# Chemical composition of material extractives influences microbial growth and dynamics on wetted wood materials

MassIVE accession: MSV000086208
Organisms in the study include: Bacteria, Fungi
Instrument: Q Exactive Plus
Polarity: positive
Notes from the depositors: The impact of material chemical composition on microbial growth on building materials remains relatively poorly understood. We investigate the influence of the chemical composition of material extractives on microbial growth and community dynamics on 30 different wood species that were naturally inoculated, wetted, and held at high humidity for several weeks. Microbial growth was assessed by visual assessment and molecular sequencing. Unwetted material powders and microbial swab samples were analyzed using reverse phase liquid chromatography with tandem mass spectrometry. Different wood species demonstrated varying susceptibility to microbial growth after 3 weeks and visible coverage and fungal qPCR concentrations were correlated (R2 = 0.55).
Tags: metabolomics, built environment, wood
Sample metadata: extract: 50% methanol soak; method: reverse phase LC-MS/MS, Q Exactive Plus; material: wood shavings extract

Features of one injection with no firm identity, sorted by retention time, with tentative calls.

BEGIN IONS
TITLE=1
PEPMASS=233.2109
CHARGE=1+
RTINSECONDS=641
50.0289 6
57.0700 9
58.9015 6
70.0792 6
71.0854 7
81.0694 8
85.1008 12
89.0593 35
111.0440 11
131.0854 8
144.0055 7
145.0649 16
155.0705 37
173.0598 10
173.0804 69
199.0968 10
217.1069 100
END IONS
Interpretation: Ion formula probably C13H29O3+. This spectrum alone may not be enough to confirm it. Much of the strong signal is not assigned to this ion.

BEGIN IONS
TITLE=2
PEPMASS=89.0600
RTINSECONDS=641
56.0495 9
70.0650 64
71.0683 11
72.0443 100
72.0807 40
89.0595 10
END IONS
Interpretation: No confident match or formula.

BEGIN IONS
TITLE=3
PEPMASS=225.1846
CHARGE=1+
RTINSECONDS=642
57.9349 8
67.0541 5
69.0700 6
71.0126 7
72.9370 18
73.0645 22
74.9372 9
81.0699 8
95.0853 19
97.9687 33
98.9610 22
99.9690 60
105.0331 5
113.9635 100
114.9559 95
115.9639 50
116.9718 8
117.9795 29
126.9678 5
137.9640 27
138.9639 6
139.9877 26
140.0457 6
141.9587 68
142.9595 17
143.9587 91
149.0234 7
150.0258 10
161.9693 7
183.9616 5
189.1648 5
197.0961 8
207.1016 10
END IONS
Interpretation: Ion formula probably C14H25O2+. Another ion of the same compound would help confirm this. Much of the strong signal is not assigned to this ion.

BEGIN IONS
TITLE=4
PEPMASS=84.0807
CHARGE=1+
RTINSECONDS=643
55.0542 50 C4H7+
56.0496 58 C3H6N+
84.0806 100 precursor
END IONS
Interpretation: C5H10N+; most likely C5H9N as [M+H]+. No structure assigned. Estimated probability 0.81.
Possible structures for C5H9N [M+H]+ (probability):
- 1,2,3,6-Tetrahydropyridine, C1=CCNCC1 14%
- 2-methyl-1-pyrroline, CC1=NCCC1 3%
- none of these 83%

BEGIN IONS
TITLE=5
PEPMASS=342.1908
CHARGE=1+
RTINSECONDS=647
57.0700 10 C4H9+
75.0260 56
76.0802 6
83.9958 4
95.0856 8 C7H11+
105.0334 8 C7H5O+
107.0855 5 C8H11+
117.0723 6
123.0803 8 C8H11O+
133.1006 5 C10H13+
149.0957 20 C10H13O+
163.0755 9 C10H11O2+
165.0910 100 C10H13O2+
209.1165 10 C12H17O3+
221.1536 37 C14H21O2+
229.1588 11 C16H21O+
237.1118 24 C13H17O4+
275.1638 20
279.1949 37
301.1417 31
309.0921 6
END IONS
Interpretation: Ion formula probably C17H28NO6+. This spectrum alone may not be enough to confirm it. Estimated probability 0.52.

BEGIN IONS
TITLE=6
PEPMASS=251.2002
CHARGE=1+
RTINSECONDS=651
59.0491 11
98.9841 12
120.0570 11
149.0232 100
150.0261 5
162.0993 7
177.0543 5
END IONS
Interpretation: Composition C16H27O2+; not identified further. This scan alone may not settle the call. Much of the strong signal is not assigned to this ion.

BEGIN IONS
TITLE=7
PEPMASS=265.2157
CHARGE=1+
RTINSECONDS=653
57.0700 10 C4H9+
67.0541 6 C5H7+
71.0856 8 C5H11+
75.0260 7
79.0543 6 C6H7+
81.0698 13 C6H9+
85.0643 9 C5H9O+
89.0595 14
93.0701 7 C7H9+
95.0854 37 C7H11+
98.9904 6
107.0490 9 C7H7O+
107.0854 22 C8H11+
109.1010 7 C8H13+
111.0799 5 C7H11O+
119.0855 11 C9H11+
121.1008 11 C9H13+
133.1012 9 C10H13+
141.0904 6 C8H13O2+
147.1166 26 C11H15+
149.1322 6 C11H17+
159.0804 8
159.1168 100
160.1197 7
173.1332 44
177.0912 34
187.1471 6 C14H19+
189.1639 57 C14H21+
229.1943 92 C17H25+
247.2061 10 C17H27O+
265.2169 6 precursor
END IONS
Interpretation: C17H29O2+; most likely C17H28O2 as [M+H]+. No structure assigned. Estimated probability 0.88.

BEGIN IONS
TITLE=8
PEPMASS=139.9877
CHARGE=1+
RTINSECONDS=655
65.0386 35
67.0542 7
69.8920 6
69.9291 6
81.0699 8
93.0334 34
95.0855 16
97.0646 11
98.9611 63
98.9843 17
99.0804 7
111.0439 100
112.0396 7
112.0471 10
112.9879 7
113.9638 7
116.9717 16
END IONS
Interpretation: Likely inorganic or metal-containing ion. This scan alone may not settle the call. Estimated probability 0.77.

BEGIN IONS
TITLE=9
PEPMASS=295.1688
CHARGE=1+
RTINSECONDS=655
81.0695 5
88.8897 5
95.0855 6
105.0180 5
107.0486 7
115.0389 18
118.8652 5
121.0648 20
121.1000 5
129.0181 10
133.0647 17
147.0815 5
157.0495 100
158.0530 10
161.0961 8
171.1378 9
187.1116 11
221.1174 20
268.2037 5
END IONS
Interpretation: Ion formula probably C20H23O2+. Another ion of the same compound would help confirm this. Much of the strong signal is not assigned to this ion.

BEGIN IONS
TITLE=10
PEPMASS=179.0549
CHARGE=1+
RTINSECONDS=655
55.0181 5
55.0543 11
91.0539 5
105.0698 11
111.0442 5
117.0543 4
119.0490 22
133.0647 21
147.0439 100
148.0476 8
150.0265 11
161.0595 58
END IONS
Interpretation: C6H11O6+; most likely C6H10O6 as [M+H]+. No structure assigned. Much of the strong signal is not assigned to this ion.

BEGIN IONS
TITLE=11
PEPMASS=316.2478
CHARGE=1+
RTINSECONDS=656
106.0861 9 C4H12NO2+
116.0705 100 C5H10NO2+
134.0809 11 C5H12NO3+
149.0596 10 C9H9O2+
187.1116 70
188.1153 17
298.2556 9
END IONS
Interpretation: Ion formula probably C17H34NO4+. Estimated probability 0.80.

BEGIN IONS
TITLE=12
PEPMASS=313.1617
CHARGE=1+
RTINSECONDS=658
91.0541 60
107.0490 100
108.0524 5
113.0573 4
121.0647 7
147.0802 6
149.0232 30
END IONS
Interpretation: Small ions: 121.0647 C8H9O+, 91.0541 C7H7+. Formula candidates: C14H26NaO6+ (88% of fragment height).

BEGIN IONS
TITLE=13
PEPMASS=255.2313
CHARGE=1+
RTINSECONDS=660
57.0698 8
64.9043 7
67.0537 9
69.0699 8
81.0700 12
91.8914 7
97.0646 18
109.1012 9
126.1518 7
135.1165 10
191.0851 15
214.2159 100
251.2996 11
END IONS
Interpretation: C16H31O2+; most likely C16H30O2 as [M+H]+. No structure assigned. Much of the strong signal is not assigned to this ion.

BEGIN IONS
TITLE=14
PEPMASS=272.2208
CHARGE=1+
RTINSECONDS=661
57.0699 8 C4H9+
69.0698 7 C5H9+
71.0851 10 C5H11+
72.0847 9
81.0697 31 C6H9+
90.0546 7 C3H8NO2+
95.0854 14 C7H11+
97.0645 9 C6H9O+
101.1378 6
106.0654 7 C7H8N+
108.9285 6
113.0583 7
137.0593 66 C8H9O2+
137.1326 8 C10H17+
138.0634 7
191.0848 12
230.2106 100 C13H28NO2+
231.2154 14
END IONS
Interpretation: C15H30NO3+; most likely C15H29NO3 as [M+H]+. No structure assigned. Estimated probability 0.72.

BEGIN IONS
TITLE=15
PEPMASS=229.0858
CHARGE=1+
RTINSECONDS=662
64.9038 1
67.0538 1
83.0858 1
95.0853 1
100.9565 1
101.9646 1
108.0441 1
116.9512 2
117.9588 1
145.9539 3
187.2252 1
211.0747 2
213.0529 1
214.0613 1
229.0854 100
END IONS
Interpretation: Composition C14H13O3+; not identified further. This scan alone may not settle the call.

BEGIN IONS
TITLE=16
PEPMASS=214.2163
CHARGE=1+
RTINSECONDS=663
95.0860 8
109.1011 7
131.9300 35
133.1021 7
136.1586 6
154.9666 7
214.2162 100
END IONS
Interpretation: Unknown.
